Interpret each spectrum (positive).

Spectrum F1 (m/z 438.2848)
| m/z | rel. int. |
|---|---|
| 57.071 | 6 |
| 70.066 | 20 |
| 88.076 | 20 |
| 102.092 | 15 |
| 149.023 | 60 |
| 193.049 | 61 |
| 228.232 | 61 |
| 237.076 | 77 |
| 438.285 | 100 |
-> Tentative composition C24H40NO6+. Confidence 0.60. CE 27.5.
Assigned peaks: 57.071 = C4H9+; 70.066 = C4H8N+; 88.076 = C4H10NO+; 102.092 = C5H12NO+; 149.023 = C8H5O3+; 193.049 = C10H9O4+; 228.232 = C14H30NO+; 237.076 = C12H13O5+; 438.285 = C24H40NO6+ precursor

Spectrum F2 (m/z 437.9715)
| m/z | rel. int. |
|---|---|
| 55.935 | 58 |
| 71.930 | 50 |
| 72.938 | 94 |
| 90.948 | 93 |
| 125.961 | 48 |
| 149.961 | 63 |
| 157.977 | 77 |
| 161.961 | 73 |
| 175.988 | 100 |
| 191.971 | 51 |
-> Likely inorganic or metal-containing ion. Confidence 0.65. CE 27.5.

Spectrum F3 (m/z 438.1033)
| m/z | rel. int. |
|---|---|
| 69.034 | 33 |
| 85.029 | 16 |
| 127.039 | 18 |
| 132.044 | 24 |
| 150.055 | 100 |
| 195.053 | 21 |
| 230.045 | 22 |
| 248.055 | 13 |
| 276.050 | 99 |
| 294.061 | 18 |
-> Tentative composition C19H20NO11+. Confidence 0.57. CE 27.5.
Assigned peaks: 69.034 = C4H5O+; 85.029 = C4H5O2+; 127.039 = C6H7O3+; 132.044 = C8H6NO+; 150.055 = C8H8NO2+; 195.053 = C9H9NO4+•; 230.045 = C12H8NO4+; 248.055 = C12H10NO5+; 276.050 = C13H10NO6+; 294.061 = C13H12NO7+

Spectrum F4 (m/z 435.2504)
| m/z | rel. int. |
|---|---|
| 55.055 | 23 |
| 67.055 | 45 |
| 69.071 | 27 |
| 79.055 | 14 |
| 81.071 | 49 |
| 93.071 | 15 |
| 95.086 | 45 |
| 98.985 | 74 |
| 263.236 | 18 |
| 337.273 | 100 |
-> Tentatively the lipid LPA 18:2 (C21H39O7P, [M+H]+). Confidence 0.50. CE 27.5.
Assigned peaks: 55.055 = C4H7+; 67.055 = C5H7+; 69.071 = C5H9+; 79.055 = C6H7+; 81.071 = C6H9+; 93.071 = C7H9+; 95.086 = C7H11+; 98.985 = H4O4P+; 263.236 = C18H31O+; 337.273 = C21H37O3+ loss of H3PO4

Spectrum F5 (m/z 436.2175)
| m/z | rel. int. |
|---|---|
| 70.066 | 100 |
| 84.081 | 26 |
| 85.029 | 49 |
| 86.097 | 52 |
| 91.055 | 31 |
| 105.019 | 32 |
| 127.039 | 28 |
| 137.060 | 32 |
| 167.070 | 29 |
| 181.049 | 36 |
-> Tentative composition C19H34NO10+. Confidence 0.80. CE 27.5.
Assigned peaks: 85.029 = C4H5O2+; 91.055 = C7H7+; 105.019 = C3H5O4+; 127.039 = C6H7O3+; 137.060 = C8H9O2+; 167.070 = C9H11O3+; 181.049 = C9H9O4+

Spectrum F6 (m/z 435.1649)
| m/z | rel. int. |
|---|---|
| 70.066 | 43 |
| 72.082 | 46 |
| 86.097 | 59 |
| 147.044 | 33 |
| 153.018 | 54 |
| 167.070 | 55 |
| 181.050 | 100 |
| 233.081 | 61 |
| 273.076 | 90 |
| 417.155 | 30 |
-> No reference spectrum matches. No confident formula. Neutral losses: H2O to 417.155. CE 27.5.

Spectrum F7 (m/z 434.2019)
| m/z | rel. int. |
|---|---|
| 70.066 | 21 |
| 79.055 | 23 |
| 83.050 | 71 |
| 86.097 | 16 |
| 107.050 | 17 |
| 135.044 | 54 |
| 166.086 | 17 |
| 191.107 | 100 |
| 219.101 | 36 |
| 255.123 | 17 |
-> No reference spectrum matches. No confident formula. Low-mass fragments fit 107.050 C7H7O+, 86.097 C5H12N+. Possible markers: 86.097 (leucine or isoleucine immonium). CE 27.5.

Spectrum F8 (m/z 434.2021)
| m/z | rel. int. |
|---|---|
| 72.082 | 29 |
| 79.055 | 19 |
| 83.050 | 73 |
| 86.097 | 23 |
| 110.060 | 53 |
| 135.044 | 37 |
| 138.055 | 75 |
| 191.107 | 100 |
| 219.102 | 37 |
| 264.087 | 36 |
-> Tentative composition C19H32NO10+. Confidence 0.87. CE 27.5.
Assigned peaks: 79.055 = C6H7+; 83.050 = C5H7O+; 135.044 = C8H7O2+; 191.107 = C12H15O2+; 219.102 = C13H15O3+

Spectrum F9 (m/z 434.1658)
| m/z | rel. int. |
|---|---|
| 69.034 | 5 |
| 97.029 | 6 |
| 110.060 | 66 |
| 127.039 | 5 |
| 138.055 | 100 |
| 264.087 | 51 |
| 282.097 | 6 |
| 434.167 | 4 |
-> Tentative composition C18H28NO11+. Confidence 0.69. CE 27.5.
Assigned peaks: 69.034 = C4H5O+; 97.029 = C5H5O2+; 110.060 = C6H8NO+; 127.039 = C6H7O3+; 138.055 = C7H8NO2+; 282.097 = C13H16NO6+; 434.167 = C18H28NO11+ precursor

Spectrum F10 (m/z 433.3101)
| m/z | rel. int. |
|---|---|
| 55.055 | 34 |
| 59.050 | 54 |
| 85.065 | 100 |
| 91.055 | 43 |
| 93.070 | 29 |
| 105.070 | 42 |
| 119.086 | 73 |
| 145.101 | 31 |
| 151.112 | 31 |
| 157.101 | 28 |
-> Tentative composition C30H41O2+. Class: Prenol lipids. Confidence 0.81. CE 27.5.
Structure candidates for C30H42O3 [M+H-H2O]+, most likely first: CC(C=CC=C(C)C=CC1=C(C)CC(O)CC1(C)C)=CC=CC=C(C)C=CC(=O)C(C)(C)O, p=6%; CC(C=CC=C(C)C=CC12OC1(C)CC(O)CC2(C)C)=CC=CC=C(C)C=CC=C(C)CO (in silico), p=5%; none of these, p=89%
Assigned peaks: 55.055 = C4H7+; 59.050 = C3H7O+; 85.065 = C5H9O+; 91.055 = C7H7+; 93.070 = C7H9+; 105.070 = C8H9+; 119.086 = C9H11+; 145.101 = C11H13+; 151.112 = C10H15O+; 157.101 = C12H13+

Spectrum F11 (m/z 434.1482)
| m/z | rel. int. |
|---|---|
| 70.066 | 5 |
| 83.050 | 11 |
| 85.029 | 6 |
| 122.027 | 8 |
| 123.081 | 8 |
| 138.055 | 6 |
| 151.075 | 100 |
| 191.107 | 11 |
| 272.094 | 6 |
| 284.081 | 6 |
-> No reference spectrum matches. Ranked ion formulas (unconfirmed): C18H28NO9S+ (score 0.51, explains 75%). If C18H28NO9S+: fragment formulas: 284.081 C9H18NO7S+, 191.107 C12H15O2+, 151.075 C9H11O2+, 123.081 C8H11O+, 85.029 C4H5O2+, 83.050 C5H7O+. CE 27.5.

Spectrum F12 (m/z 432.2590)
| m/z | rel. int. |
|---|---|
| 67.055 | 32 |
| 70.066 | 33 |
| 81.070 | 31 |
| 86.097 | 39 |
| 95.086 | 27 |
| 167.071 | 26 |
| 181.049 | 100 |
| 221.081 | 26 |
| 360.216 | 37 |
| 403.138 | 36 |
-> Tentative composition C21H38NO8+. Confidence 0.77. CE 27.5.
Assigned peaks: 67.055 = C5H7+; 70.066 = C4H8N+; 81.070 = C6H9+; 86.097 = C5H12N+; 95.086 = C7H11+; 167.071 = C9H11O3+; 181.049 = C9H9O4+; 221.081 = C12H13O4+

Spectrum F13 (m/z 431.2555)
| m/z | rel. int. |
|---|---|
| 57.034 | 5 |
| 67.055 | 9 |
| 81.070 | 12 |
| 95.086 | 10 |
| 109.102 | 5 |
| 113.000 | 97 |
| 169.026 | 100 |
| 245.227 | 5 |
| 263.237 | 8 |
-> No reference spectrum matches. Ranked ion formulas (unconfirmed): C22H40O6P+ (score 0.72, explains 80%); C24H40KO4+ (score 0.17, explains 80%); C27H36NaO3+ (score 0.10, explains 80%). Top candidate: [M+H]+ of C22H39O6P. If C22H40O6P+: peaks explained: 263.237 C18H31O+, 245.227 C18H29+, 169.026 C4H10O5P+, 113.000 CH6O4P+, 109.102 C8H13+, 95.086 C7H11+, 81.070 C6H9+, 67.055 C5H7+, 57.034 C3H5O+. CE 27.5.

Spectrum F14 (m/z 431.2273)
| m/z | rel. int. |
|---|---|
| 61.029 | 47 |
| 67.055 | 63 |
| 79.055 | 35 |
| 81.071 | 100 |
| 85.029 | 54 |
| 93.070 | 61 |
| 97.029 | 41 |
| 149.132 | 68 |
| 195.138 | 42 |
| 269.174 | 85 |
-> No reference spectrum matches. No confident formula. Neutral losses: C6H10O5 to 269.174. Low-mass fragments fit 149.132 C11H17+, 97.029 C5H5O2+, 93.070 C7H9+, 85.029 C4H5O2+. CE 27.5.

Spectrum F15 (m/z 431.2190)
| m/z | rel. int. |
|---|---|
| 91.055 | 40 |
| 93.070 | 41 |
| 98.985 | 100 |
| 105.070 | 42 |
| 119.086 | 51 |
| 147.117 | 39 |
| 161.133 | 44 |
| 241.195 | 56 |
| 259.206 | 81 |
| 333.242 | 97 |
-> Probably LPA 18:4, C21H35O7P, as [M+H]+. Confidence 0.80. CE 27.5.
Assigned peaks: 91.055 = C7H7+; 93.070 = C7H9+; 98.985 = H4O4P+; 105.070 = C8H9+; 119.086 = C9H11+; 147.117 = C11H15+; 161.133 = C12H17+; 241.195 = C18H25+; 259.206 = C18H27O+; 333.242 = C21H33O3+ loss of H3PO4

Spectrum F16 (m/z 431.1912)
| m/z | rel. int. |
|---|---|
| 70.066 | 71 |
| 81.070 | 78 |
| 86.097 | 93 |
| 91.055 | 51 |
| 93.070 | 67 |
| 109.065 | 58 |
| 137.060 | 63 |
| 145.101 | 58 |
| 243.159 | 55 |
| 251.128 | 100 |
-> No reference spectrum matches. No confident formula. Neutral losses: C6H12O6 to 251.128. Low-mass fragments fit 145.101 C11H13+, 137.060 C8H9O2+, 109.065 C7H9O+, 93.070 C7H9+, 91.055 C7H7+. Possible markers: 91.055 (benzyl or tropylium). CE 27.5.

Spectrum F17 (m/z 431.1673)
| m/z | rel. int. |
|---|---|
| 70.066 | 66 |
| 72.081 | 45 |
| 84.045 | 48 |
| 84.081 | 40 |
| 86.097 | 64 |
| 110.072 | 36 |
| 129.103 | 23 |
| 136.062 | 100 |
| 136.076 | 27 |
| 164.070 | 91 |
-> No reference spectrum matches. No confident formula. Low-mass fragments fit 136.076 C8H10NO+, 136.062 C5H6N5+, 129.103 C6H13N2O+, 110.072 C5H8N3+. Possible markers: 136.076 (tyrosine immonium), 136.062 (protonated adenine), 110.072 (histidine immonium). CE 27.5.

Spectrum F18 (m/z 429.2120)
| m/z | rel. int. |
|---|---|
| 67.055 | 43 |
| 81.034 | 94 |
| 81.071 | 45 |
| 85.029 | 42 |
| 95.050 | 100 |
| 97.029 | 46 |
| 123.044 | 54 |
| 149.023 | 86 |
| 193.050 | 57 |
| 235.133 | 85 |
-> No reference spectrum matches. No confident formula. Low-mass fragments fit 123.044 C7H7O2+, 97.029 C5H5O2+, 95.050 C6H7O+. CE 27.5.

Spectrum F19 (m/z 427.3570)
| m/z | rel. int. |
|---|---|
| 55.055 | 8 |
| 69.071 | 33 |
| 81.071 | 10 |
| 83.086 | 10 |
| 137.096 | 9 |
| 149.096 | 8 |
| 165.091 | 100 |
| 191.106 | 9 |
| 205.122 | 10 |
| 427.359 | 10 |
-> Likely formula C29H46O2 ([M+H]+, ion C29H47O2+). Class: Prenol lipids. Confidence 0.84. CE 27.5.
Structure candidates for C29H46O2 [M+H]+, most likely first: CC(C)=CCCC(C)=CCCC(C)CCCC1(C)CCc2c(C)c(O)c(C)c(C)c2O1, p=49%; none of these, p=51%
Assigned peaks: 55.055 = C4H7+; 69.071 = C5H9+; 81.071 = C6H9+; 83.086 = C6H11+; 137.096 = C9H13O+; 149.096 = C10H13O+; 165.091 = C10H13O2+; 191.106 = C12H15O2+; 205.122 = C13H17O2+; 427.359 = C29H47O2+ precursor

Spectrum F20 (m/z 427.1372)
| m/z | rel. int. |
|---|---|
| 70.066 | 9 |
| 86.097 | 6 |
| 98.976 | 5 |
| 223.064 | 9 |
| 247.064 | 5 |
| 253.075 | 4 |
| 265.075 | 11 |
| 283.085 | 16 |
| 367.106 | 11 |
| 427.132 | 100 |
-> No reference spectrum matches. No confident formula. Low-mass fragments fit 86.097 C5H12N+. Possible markers: 86.097 (leucine or isoleucine immonium). CE 27.5.

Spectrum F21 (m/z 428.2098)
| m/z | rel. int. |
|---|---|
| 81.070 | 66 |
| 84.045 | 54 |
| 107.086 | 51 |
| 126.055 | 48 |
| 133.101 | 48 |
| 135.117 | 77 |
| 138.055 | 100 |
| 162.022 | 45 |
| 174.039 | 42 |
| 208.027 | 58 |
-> Tentative composition C21H34NO6S+. Confidence 0.81. CE 27.5.
Assigned peaks: 81.070 = C6H9+; 84.045 = C4H6NO+; 107.086 = C8H11+; 126.055 = C6H8NO2+; 133.101 = C10H13+; 135.117 = C10H15+; 138.055 = C7H8NO2+; 162.022 = C5H8NO3S+; 174.039 = C6H8NO5+; 208.027 = C6H10NO5S+

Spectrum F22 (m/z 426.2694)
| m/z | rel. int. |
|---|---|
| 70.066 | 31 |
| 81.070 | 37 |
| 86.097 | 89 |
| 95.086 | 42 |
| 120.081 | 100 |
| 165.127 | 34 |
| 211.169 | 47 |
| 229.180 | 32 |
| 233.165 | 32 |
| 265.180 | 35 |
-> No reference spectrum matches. Ranked ion formulas (unconfirmed): C19H40NO9+ (score 0.65, explains 78%). If C19H40NO9+: main product ions: 265.180 C16H25O3+, 229.180 C13H25O3+, 211.169 C13H23O2+, 165.127 C11H17O+, 95.086 C7H11+, 81.070 C6H9+. CE 27.5.

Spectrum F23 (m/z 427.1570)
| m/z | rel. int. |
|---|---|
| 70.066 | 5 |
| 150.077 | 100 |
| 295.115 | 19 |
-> [M+H]+ of C16H22N6O8; best candidate, uncertain: CC(O)C(NC(=O)N(C)c1ncnc2c1ncn2C1OC(CO)C(O)C1O)C(=O)O. Class: Purine nucleosides. Confidence 0.50. CE 27.5.
Structure candidates for C16H22N6O8 [M+H]+, most likely first: CC(O)C(NC(=O)N(C)c1ncnc2c1ncn2C1OC(CO)C(O)C1O)C(=O)O, p=50%; none of these, p=50%
Assigned peaks: 70.066 = C4H8N+; 150.077 = C6H8N5+; 295.115 = C11H15N6O4+

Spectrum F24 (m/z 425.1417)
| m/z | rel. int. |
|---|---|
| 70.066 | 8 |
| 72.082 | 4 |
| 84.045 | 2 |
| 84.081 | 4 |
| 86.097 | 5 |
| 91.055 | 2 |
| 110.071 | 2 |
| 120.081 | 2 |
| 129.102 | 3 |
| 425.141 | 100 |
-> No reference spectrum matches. No confident formula. Low-mass fragments fit 129.102 C6H13N2O+, 120.081 C8H10N+, 110.071 C5H8N3+, 91.055 C7H7+, 86.097 C5H12N+, 84.081 C5H10N+. Possible markers: 120.081 (phenylalanine immonium), 110.071 (histidine immonium), 91.055 (benzyl or tropylium). CE 27.5.

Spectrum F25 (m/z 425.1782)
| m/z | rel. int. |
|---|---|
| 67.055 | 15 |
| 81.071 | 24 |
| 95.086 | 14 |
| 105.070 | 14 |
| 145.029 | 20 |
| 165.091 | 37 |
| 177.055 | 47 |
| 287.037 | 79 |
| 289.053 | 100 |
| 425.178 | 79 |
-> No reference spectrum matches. No confident formula. Low-mass fragments fit 105.070 C8H9+, 95.086 C7H11+. CE 27.5.

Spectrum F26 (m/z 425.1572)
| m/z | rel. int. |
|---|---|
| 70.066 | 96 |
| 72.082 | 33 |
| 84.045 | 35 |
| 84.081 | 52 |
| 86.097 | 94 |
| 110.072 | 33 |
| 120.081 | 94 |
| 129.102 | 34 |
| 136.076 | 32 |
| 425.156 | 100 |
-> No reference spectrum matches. No confident formula. Low-mass fragments fit 136.076 C8H10NO+, 129.102 C6H13N2O+, 120.081 C8H10N+, 110.072 C5H8N3+. Possible markers: 136.076 (tyrosine immonium), 120.081 (phenylalanine immonium), 110.072 (histidine immonium). CE 27.5.

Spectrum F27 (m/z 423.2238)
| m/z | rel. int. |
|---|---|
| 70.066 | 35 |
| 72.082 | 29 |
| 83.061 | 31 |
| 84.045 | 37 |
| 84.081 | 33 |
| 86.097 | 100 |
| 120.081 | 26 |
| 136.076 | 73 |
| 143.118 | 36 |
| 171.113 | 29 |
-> Tentatively Gln-Tyr-Ile, CCC(C)C(NC(=O)C(Cc1ccc(O)cc1)NC(=O)C(N)CCC(N)=O)C(=O)O or a related isomer (C20H30N4O6, [M+H]+). Class: Polypeptides. Confidence 0.51. CE 27.5.
Structure candidates for C20H30N4O6 [M+H]+, most likely first: Gln-Tyr-Leu, CC(C)CC(NC(=O)C(Cc1ccc(O)cc1)NC(=O)C(N)CCC(N)=O)C(=O)O, p=17%; Gln-Tyr-Ile, CCC(C)C(NC(=O)C(Cc1ccc(O)cc1)NC(=O)C(N)CCC(N)=O)C(=O)O, p=14%; none of these, p=69%
Assigned peaks: 70.066 = C4H8N+; 72.082 = C4H10N+; 83.061 = C4H7N2+; 84.045 = C4H6NO+; 84.081 = C5H10N+; 86.097 = C5H12N+; 120.081 = C8H10N+; 136.076 = C8H10NO+; 143.118 = C7H15N2O+; 171.113 = C8H15N2O2+

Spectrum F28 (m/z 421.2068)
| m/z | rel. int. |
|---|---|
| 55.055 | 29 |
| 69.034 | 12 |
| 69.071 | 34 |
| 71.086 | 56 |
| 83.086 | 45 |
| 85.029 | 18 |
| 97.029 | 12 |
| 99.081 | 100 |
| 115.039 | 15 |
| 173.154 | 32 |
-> Likely formula C19H32O10 ([M+H]+, ion C19H33O10+). Confidence 0.83. CE 27.5.
Assigned peaks: 55.055 = C4H7+; 69.034 = C4H5O+; 69.071 = C5H9+; 71.086 = C5H11+; 83.086 = C6H11+; 85.029 = C4H5O2+; 97.029 = C5H5O2+; 99.081 = C6H11O+; 115.039 = C5H7O3+; 173.154 = C10H21O2+

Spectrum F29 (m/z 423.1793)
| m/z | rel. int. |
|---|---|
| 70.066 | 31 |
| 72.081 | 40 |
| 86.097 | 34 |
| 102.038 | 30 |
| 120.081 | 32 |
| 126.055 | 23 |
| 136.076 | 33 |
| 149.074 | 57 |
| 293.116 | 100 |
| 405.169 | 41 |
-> Likely formula C17H30N2O8S ([M+H]+, ion C17H31N2O8S+). Confidence 0.77. CE 27.5.
Assigned peaks: 70.066 = C4H8N+; 72.081 = C4H10N+; 86.097 = C5H12N+; 102.038 = C4H8NS+; 120.081 = C8H10N+; 126.055 = C6H8NO2+; 136.076 = C8H10NO+; 149.074 = C5H13N2OS+; 293.116 = C11H21N2O5S+; 405.169 = C17H29N2O7S+ loss of H2O

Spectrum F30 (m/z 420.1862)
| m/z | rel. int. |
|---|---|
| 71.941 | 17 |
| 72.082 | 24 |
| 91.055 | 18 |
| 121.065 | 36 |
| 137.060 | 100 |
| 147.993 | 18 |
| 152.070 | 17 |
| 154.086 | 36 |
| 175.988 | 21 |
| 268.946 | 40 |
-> Tentative composition C18H30NO10+. Confidence 0.79. CE 27.5.
Assigned peaks: 91.055 = C7H7+; 121.065 = C8H9O+; 137.060 = C8H9O2+; 152.070 = C8H10NO2+; 154.086 = C8H12NO2+

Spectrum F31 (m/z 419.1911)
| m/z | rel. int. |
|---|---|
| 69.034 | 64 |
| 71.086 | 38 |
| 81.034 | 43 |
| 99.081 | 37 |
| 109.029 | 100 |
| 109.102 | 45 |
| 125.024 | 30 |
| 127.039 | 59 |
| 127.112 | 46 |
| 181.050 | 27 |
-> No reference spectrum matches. No confident formula. Low-mass fragments fit 127.112 C8H15O+, 127.039 C6H7O3+, 125.024 C6H5O3+, 109.102 C8H13+, 109.029 C6H5O2+, 99.081 C6H11O+. CE 27.5.

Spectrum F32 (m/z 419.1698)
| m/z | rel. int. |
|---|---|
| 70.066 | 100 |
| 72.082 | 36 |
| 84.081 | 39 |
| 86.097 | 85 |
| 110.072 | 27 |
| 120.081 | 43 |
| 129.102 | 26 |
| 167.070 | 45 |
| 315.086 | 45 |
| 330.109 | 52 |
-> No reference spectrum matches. No confident formula. Low-mass fragments fit 129.102 C6H13N2O+, 120.081 C8H10N+, 110.072 C5H8N3+, 86.097 C5H12N+, 84.081 C5H10N+. Possible markers: 120.081 (phenylalanine immonium), 110.072 (histidine immonium), 86.097 (leucine or isoleucine immonium). CE 27.5.

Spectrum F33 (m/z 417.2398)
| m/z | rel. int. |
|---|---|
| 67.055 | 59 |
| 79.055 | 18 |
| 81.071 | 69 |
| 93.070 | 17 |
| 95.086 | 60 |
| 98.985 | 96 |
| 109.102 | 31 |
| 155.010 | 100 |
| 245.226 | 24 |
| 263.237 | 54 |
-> Tentative composition C21H38O6P+. Confidence 0.64. CE 27.5.
Structure candidates for C21H37O6P [M+H]+, most likely first: CPA(18:2(9Z,12Z)/0:0), CCCCCC=CCC=CCCCCCCCC(=O)OCC1COP(=O)(O)O1, p=43%; none of these, p=57%
Assigned peaks: 67.055 = C5H7+; 79.055 = C6H7+; 81.071 = C6H9+; 93.070 = C7H9+; 95.086 = C7H11+; 98.985 = H4O4P+; 109.102 = C8H13+; 155.010 = C3H8O5P+; 245.226 = C18H29+; 263.237 = C18H31O+

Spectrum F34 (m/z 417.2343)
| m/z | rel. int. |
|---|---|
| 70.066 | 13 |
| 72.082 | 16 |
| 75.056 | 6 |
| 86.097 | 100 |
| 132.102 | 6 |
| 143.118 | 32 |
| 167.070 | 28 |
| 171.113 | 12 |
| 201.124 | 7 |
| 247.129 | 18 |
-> Tentative composition C18H33N4O7+. The call may need more than this one scan. Confidence 0.65. CE 27.5.
Assigned peaks: 70.066 = C4H8N+; 72.082 = C4H10N+; 75.056 = C2H7N2O+; 86.097 = C5H12N+; 132.102 = C6H14NO2+; 143.118 = C7H15N2O+; 167.070 = C9H11O3+; 171.113 = C8H15N2O2+; 201.124 = C9H17N2O3+; 247.129 = C10H19N2O5+

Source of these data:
Source given for the study: Portulaca oleracea
Mass spectrometer: Q Exactive
Dataset: Reference metabolome of Portulaca oleracea, several tissues, redundant spectra removed
